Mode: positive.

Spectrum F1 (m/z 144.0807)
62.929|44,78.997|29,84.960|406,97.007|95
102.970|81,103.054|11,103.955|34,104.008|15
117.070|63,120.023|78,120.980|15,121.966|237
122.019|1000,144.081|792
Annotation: Ion formula C10H10N+; adduct and structure open. Possibly formed in the source. Much of the strong signal is not assigned to this ion. tR 196 s.

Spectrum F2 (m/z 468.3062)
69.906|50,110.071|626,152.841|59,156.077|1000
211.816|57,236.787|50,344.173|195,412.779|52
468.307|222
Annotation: Tentative composition C24H42N3O6+. tR 214 s.
Assigned peaks: m/z 468.307 C24H42N3O6+ precursor | m/z 156.077 C6H10N3O2+ | m/z 110.071 C5H8N3+

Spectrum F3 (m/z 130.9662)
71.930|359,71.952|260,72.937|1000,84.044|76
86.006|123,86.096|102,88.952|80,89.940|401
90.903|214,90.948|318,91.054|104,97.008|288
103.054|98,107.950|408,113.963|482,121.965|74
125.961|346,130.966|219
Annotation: Likely inorganic or metal-containing ion. tR 219 s.

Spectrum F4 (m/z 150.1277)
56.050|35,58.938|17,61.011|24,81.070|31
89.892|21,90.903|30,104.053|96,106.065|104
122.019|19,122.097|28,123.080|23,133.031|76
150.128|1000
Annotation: Ion formula C10H16N+; adduct and structure open. tR 192 s.

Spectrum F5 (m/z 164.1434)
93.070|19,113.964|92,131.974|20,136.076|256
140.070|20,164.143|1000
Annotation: Ion formula C11H18N+; adduct and structure open. A better scan would help confirm this. tR 191 s.

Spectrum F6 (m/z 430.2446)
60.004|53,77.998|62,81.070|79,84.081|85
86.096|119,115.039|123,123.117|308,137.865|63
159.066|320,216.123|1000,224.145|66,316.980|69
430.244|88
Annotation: Likely COC(=O)CCC(=O)OCCN1C(C)(C)CC(OC(=O)CCC(=O)OC)CC1(C)C (C21H35NO8, [M+H]+). tR 186 s.
Assigned peaks: m/z 430.244 C21H36NO8+ precursor | m/z 216.123 C10H18NO4+ | m/z 159.066 C7H11O4+ (*CCOC(=O)CCC(=O)OC) | m/z 123.117 C9H15+ | m/z 115.039 C5H7O3+ (*C(=O)CCC(=O)OC) | m/z 86.096 C5H12N+ | m/z 84.081 C5H10N+ tetrahydropyridinium (piperidine type) | m/z 81.070 C6H9+ | m/z 77.998 C4NO+
Chance of each structure for C21H35NO8 [M+H]+: COC(=O)CCC(=O)OCCN1C(C)(C)CC(OC(=O)CCC(=O)OC)CC1(C)C: 0.75 | something else: 0.25

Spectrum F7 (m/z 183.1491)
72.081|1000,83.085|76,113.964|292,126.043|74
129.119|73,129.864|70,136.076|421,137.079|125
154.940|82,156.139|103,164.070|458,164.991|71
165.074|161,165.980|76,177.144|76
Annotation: Ion formula C10H19N2O+; adduct and structure open. Much of the strong signal is not assigned to this ion. tR 200 s.

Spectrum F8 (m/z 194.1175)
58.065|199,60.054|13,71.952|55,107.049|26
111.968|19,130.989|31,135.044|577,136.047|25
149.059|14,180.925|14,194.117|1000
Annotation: Tentatively (4-carboxyphenyl)methyl-trimethylazanium, C[N+](C)(C)Cc1ccc(C(=O)O)cc1 (C11H16NO2, [M]+). tR 176 s.
Assigned peaks: m/z 194.117 C11H16NO2+ precursor | m/z 135.044 C8H7O2+ (C3H9N lost) | m/z 107.049 C7H7O+ (C4H9NO lost) | m/z 58.065 C3H8N+
Chance of each structure for C11H16NO2 [M]+: (4-carboxyphenyl)methyl-trimethylazanium, C[N+](C)(C)Cc1ccc(C(=O)O)cc1: 0.57 | (3-carboxyphenyl)methyl-trimethylazanium, C[N+](C)(C)Cc1cccc(C(=O)O)c1: 0.06 | something else: 0.37

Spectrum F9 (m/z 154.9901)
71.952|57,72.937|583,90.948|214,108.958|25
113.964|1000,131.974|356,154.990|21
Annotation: Likely inorganic or metal-containing ion. tR 205 s.

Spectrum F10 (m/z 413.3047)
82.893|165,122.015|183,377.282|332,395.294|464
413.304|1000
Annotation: C27H41O3+; most likely C27H40O3 as [M+H]+. No structure assigned. Likely class: Steroids and steroid derivatives. tR 204 s.
Assigned peaks: m/z 413.304 C27H41O3+ precursor | m/z 395.294 C27H39O2+ (H2O lost) | m/z 377.282 C27H37O+ (2 H2O lost)
Chance of each structure: CC(C)C(O)CCC(C)C1CCC2C3C=CC4=CC(=O)C5OC5C4(C)C3CCC12C as [M+H]+: 0.06 | 2,22-dideoxy-3-dehydroecdysone, CC(CCCC(C)(C)O)C1CCC2(O)C3=CC(=O)C4CC(=O)CCC4(C)C3CCC12C as [M+H-H2O]+: 0.04 | something else: 0.90

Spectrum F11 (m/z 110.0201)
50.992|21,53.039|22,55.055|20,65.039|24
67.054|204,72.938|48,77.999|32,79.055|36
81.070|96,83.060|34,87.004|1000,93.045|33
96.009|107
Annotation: Likely magnesium adduct ion: MgC2H4N3O+. A better scan would help confirm this. tR 185 s.

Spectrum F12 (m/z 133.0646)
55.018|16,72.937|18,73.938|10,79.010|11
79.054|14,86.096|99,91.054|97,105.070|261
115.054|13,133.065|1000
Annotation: Mass differences fit CO to 105.070, C2H2O to 91.054. By mass alone: 105.070 C8H9+, 91.054 C7H7+, 86.096 C5H12N+, 79.054 C6H7+, 55.018 C3H3O+. Often a marker: 91.054 (benzyl or tropylium), 86.096 (leucine or isoleucine immonium); isomers are possible. tR 218 s.

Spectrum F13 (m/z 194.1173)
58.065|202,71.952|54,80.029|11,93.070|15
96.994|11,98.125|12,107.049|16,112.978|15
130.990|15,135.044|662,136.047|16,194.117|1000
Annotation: Tentatively (4-carboxyphenyl)methyl-trimethylazanium, C[N+](C)(C)Cc1ccc(C(=O)O)cc1 (C11H16NO2, [M]+). tR 197 s.
Assigned peaks: m/z 194.117 C11H16NO2+ precursor | m/z 135.044 C8H7O2+ (C3H9N lost) | m/z 58.065 C3H8N+
Chance of each structure for C11H16NO2 [M]+: (4-carboxyphenyl)methyl-trimethylazanium, C[N+](C)(C)Cc1ccc(C(=O)O)cc1: 0.57 | (3-carboxyphenyl)methyl-trimethylazanium, C[N+](C)(C)Cc1cccc(C(=O)O)c1: 0.06 | something else: 0.37

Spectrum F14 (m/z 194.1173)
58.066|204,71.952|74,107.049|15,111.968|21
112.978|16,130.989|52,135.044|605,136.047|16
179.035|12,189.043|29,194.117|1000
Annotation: C11H16NO2+; most likely C11H16NO2 as [M]+. No structure assigned. tR 218 s.
Assigned peaks: m/z 194.117 C11H16NO2+ precursor | m/z 135.044 C8H7O2+ (C3H9N lost) | m/z 58.066 C3H8N+
Chance of each structure for C11H16NO2 [M]+: (4-carboxyphenyl)methyl-trimethylazanium, C[N+](C)(C)Cc1ccc(C(=O)O)cc1: 0.48 | (3-carboxyphenyl)methyl-trimethylazanium, C[N+](C)(C)Cc1cccc(C(=O)O)c1: 0.03 | something else: 0.49

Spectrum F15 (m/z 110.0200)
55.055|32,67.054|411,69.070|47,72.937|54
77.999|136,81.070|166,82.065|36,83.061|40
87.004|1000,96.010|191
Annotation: Likely magnesium adduct ion: MgC2H4N3O+. A better scan would help confirm this. tR 221 s.

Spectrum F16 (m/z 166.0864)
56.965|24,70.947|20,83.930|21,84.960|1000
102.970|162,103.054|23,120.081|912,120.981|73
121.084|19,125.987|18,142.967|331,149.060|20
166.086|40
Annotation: Ion formula C9H12NO2+; adduct and structure open. Much of the strong signal is not assigned to this ion. tR 175 s.

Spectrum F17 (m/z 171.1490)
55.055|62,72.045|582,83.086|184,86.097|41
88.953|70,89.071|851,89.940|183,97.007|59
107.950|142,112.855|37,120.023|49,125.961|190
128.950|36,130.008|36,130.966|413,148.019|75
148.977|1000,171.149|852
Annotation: Tentative composition C9H19N2O+. tR 205 s.

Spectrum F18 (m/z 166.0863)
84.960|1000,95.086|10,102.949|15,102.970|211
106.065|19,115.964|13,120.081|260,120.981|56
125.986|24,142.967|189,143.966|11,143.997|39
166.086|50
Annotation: Ion formula C9H12NO2+; adduct and structure open. Much of the strong signal is not assigned to this ion. tR 210 s.

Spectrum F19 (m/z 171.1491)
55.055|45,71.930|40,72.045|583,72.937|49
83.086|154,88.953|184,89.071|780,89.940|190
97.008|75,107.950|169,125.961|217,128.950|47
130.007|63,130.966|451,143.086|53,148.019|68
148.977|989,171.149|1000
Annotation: Tentative composition C9H19N2O+. tR 226 s.

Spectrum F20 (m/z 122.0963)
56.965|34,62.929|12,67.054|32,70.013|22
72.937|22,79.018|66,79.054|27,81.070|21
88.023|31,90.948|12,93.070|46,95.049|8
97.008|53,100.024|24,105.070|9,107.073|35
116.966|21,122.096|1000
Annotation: Ion formula C8H12N+; adduct and structure open. tR 221 s.

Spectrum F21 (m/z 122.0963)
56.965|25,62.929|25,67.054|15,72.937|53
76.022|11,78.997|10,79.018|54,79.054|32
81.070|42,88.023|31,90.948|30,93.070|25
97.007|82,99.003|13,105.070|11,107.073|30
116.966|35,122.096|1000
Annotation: Ion formula C8H12N+; adduct and structure open. A better scan would help confirm this. tR 201 s.

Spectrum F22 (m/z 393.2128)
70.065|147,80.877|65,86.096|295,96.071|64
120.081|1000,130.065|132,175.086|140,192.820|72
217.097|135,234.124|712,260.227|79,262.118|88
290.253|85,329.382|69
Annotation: [M+H]+ of C19H28N4O5; a weak lead is Asn-Phe-Leu, CC(C)CC(NC(=O)C(Cc1ccccc1)NC(=O)C(N)CC(N)=O)C(=O)O or something close to it. Likely class: Polypeptides. tR 177 s.
Assigned peaks: m/z 262.118 C13H16N3O3+ | m/z 234.124 C12H16N3O2+ | m/z 217.097 C12H13N2O2+ | m/z 175.086 C10H11N2O+ | m/z 130.065 C9H8N+ | m/z 120.081 C8H10N+ | m/z 86.096 C5H12N+ | m/z 70.065 C4H8N+
Chance of each structure for C19H28N4O5 [M+H]+: Asn-Phe-Leu, CC(C)CC(NC(=O)C(Cc1ccccc1)NC(=O)C(N)CC(N)=O)C(=O)O: 0.32 | Asn-Phe-Ile, CCC(C)C(NC(=O)C(Cc1ccccc1)NC(=O)C(N)CC(N)=O)C(=O)O: 0.09 | something else: 0.59

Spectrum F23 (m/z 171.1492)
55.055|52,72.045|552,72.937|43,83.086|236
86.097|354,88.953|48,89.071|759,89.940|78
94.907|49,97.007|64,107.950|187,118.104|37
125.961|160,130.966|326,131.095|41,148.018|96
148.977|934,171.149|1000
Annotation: Tentative composition C9H19N2O+. tR 183 s.
Assigned peaks: m/z 171.149 C9H19N2O+ precursor | m/z 89.071 C3H9N2O+ (C6H10 lost) | m/z 86.097 C5H12N+ (C4H7NO lost) | m/z 83.086 C6H11+ (C3H8N2O lost) | m/z 72.045 C3H6NO+ (C6H13N lost) | m/z 55.055 C4H7+

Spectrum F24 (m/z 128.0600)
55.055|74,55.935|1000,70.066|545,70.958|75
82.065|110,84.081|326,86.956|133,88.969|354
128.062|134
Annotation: By mass alone: 82.065 C5H8N+, 70.066 C4H8N+. Often a marker: 70.066 (proline immonium); isomers are possible. tR 177 s.

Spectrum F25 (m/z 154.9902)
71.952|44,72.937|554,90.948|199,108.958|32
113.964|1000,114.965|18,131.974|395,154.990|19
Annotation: Likely inorganic or metal-containing ion. tR 183 s.

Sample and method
Sample origin: Rattus
Mass spectrometer: Q Exactive
Preparation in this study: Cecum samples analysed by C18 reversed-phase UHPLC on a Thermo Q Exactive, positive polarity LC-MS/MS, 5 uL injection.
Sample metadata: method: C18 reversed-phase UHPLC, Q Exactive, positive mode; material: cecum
Project: SEED - Rat Cecum
